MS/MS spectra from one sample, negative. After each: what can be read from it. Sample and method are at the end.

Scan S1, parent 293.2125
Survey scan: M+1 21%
293.2128 | 100 precursor
113.0970 | 10 C7H13O-
195.1377 | 10
221.1522 | 9
167.1087 | 8 C10H15O2-
249.2196 | 8
179.1085 | 7 C11H15O2-
220.1475 | 6 C14H20O2-•
ID: C18H29O3-; most likely C18H30O3 as [M-H]-. No structure assigned. A better scan would help confirm this. Elutes at 417 s.

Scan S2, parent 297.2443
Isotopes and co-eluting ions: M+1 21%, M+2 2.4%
297.2434 | 100 precursor
279.2341 | 36 C18H31O2- loss of H2O
171.1037 | 12 C9H15O3-
280.2373 | 9
295.2298 | 6
155.1086 | 5 C9H15O2-
156.1136 | 5
183.1386 | 4 C11H19O2-
ID: The ion is C18H33O3-. Likely class: Fatty Acyls. A better scan would help confirm this. Elutes at 426 s.

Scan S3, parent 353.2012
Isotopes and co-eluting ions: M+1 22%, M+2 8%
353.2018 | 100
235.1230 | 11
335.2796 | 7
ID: Ion formula probably C16H33O6S-. This ion alone may not settle the call. Elutes at 424 s.

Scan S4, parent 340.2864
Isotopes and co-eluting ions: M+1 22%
130.0873 | 100 C6H12NO2-
340.2872 | 15 precursor
296.2910 | 15
307.2290 | 11
211.2054 | 9
112.0407 | 7 C5H6NO2-
ID: [M-H]- of C20H39NO3; a weak lead is Leu-C14:0, CCCCCCCCCCCCCC(=O)NC(CC(C)C)C(=O)O or something close to it. Likely class: Carboxylic acids and derivatives. Elutes at 429 s.
Candidates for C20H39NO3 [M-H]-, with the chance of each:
Leu-C14:0, CCCCCCCCCCCCCC(=O)NC(CC(C)C)C(=O)O: 0.19
3-methyl-2-(tetradecanoylamino)pentanoic acid, CCCCCCCCCCCCCC(=O)NC(C(=O)O)C(C)CC: 0.10
2-(tetradecanoylamino)hexanoic acid, CCCCCCCCCCCCCC(=O)NC(CCCC)C(=O)O: 0.04
not listed: 0.67

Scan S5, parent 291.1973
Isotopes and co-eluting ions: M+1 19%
113.0956 | 100
139.1132 | 98 C9H15O-
221.1552 | 75 C14H21O2- loss of C4H6O
ID: The ion is C18H27O3-. Elutes at 400 s.

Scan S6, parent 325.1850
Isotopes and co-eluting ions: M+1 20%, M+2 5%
325.1847 | 100 precursor
183.0125 | 8 C8H7O3S-
253.2143 | 2
ID: C18H29O3S-; most likely C18H30O3S as [M-H]-. No structure assigned. A better scan would help confirm this. Elutes at 430 s.
Candidates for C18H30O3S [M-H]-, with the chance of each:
4-dodecan-3-ylbenzenesulfonic acid, CCCCCCCCCC(CC)c1ccc(S(=O)(=O)O)cc1: 0.17
4-dodecan-2-ylbenzenesulfonic acid, CCCCCCCCCCC(C)c1ccc(S(=O)(=O)O)cc1: 0.07
Dodecylbenzenesulfonic acid, CCCCCCCCCCCCc1ccc(S(=O)(=O)O)cc1: 0.05
not listed: 0.71

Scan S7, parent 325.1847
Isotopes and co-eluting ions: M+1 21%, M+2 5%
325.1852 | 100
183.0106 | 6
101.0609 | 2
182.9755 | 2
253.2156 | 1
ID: The ion is C18H29O3S-. A better scan would help confirm this. Elutes at 429 s.

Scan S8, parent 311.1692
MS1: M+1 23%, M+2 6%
311.1681 | 100 precursor
183.0116 | 5 C8H7O3S-
268.1139 | 4 C14H20O3S-•
ID: C17H27O3S-; most likely C17H28O3S as [M-H]-. No structure assigned. A better scan would help confirm this. Elutes at 411 s.
Candidates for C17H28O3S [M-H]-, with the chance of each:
4-undecan-3-ylbenzenesulfonic acid, CCCCCCCCC(CC)c1ccc(S(=O)(=O)O)cc1: 0.22
4-undecylbenzenesulfonic acid, CCCCCCCCCCCc1ccc(S(=O)(=O)O)cc1: 0.10
C11-LAS, CCCCCCC(CCCC)c1ccc(S(=O)(=O)O)cc1: 0.05
4-undecan-2-ylbenzenesulfonic acid, CCCCCCCCCC(C)c1ccc(S(=O)(=O)O)cc1: 0.03
not listed: 0.60

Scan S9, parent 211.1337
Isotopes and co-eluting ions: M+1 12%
154.0631 | 100 C8H10O3-•
111.0818 | 54 C7H11O-
167.1442 | 52 C11H19O- loss of CO2
ID: C12H19O3-; most likely C12H20O3 as [M-H]-. No structure assigned. Elutes at 407 s.
Candidates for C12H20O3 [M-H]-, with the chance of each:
2-tert-butyl-5,5-dimethyl-4-oxohex-2-enoic acid, CC(C)(C)C(=O)C=C(C(=O)O)C(C)(C)C: 0.06
3,3-bis(2-methylpropyl)oxolane-2,5-dione, CC(C)CC1(CC(C)C)CC(=O)OC1=O: 0.06
3,5-ditert-butyl-5-hydroxyfuran-2-one, CC(C)(C)C1=CC(O)(C(C)(C)C)OC1=O: 0.06
3,4-ditert-butyloxolane-2,5-dione, CC(C)(C)C1C(=O)OC(=O)C1C(C)(C)C: 0.03
not listed: 0.79

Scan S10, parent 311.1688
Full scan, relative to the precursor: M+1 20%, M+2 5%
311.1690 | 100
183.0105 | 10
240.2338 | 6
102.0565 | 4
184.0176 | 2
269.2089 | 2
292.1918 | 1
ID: The ion is C17H27O3S-. A better scan would help confirm this. Elutes at 414 s.

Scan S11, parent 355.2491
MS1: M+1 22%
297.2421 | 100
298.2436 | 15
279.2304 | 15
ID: The ion is C20H35O5-. A better scan would help confirm this. Elutes at 414 s.

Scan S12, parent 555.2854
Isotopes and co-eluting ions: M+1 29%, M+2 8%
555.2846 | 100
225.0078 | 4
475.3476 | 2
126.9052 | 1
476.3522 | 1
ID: C25H47O11S-; most likely C25H48O11S as [M-H]-. No structure assigned. Elutes at 424 s.

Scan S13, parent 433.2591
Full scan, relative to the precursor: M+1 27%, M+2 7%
121.0298 | 100 C7H5O2-
311.2238 | 12 C18H31O4-
122.0339 | 11
ID: Ion formula probably C25H37O6-. A better scan would help confirm this. Elutes at 415 s.

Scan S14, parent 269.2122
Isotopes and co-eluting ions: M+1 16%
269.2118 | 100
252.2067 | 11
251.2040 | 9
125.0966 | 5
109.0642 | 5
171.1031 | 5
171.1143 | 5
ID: The ion is C16H29O3-. A better scan would help confirm this. Elutes at 410 s.

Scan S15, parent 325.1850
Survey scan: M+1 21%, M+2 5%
325.1853 | 100 precursor
183.0114 | 5 C8H7O3S-
262.7276 | 2
ID: C18H29O3S-; most likely C18H30O3S as [M-H]-. No structure assigned. Likely class: Benzene and substituted derivatives. A better scan would help confirm this. Elutes at 427 s.
Candidates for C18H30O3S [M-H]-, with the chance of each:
4-dodecan-3-ylbenzenesulfonic acid, CCCCCCCCCC(CC)c1ccc(S(=O)(=O)O)cc1: 0.16
4-dodecan-6-ylbenzenesulfonic acid, CCCCCCC(CCCCC)c1ccc(S(=O)(=O)O)cc1: 0.11
4-dodecan-2-ylbenzenesulfonic acid, CCCCCCCCCCC(C)c1ccc(S(=O)(=O)O)cc1: 0.06
Dodecylbenzenesulfonic acid, CCCCCCCCCCCCc1ccc(S(=O)(=O)O)cc1: 0.05
not listed: 0.62

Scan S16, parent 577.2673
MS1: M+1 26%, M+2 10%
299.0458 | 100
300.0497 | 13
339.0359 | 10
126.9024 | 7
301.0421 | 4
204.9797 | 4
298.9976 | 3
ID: The ion is C25H46NaO11S-. This ion alone may not settle the call. Elutes at 424 s.

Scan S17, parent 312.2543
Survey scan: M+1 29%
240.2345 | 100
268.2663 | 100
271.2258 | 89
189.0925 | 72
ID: Ion formula probably C18H34NO3-. A better scan would help confirm this. Elutes at 431 s.

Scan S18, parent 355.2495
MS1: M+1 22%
297.2437 | 100 C18H33O3- loss of C2H2O2
298.2449 | 16
ID: The ion is C20H35O5-. Elutes at 411 s.

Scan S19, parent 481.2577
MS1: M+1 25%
255.2340 | 100 C16H31O2-
245.0457 | 55
253.2170 | 25 C16H29O2-
481.2580 | 23 precursor
152.9956 | 12 C3H6O5P-
255.2115 | 9 C19H27-
246.0522 | 9
227.0303 | 9
ID: A weak lead: LPG 16:1, C22H43O9P, [M-H]-. Elutes at 423 s.

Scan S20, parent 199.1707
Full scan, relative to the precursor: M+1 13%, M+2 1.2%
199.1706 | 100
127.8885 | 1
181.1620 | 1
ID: The ion is C12H23O2-. A better scan would help confirm this. Elutes at 425 s.

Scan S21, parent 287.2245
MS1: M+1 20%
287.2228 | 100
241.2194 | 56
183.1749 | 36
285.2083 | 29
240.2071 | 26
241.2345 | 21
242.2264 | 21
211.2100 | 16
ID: The ion is C16H31O4-. A better scan would help confirm this. Elutes at 428 s.

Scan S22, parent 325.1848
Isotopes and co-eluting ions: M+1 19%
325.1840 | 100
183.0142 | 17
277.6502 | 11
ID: The ion is C18H29O3S-. A better scan would help confirm this. Elutes at 422 s.

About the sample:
Organism: Asparagopsis taxiformis
Instrument: Bruker timsTOF
Sample: material: gametophyte thalli; sampling year: 2021; time: Summer; fractiontype: H'; temp: 29
Project: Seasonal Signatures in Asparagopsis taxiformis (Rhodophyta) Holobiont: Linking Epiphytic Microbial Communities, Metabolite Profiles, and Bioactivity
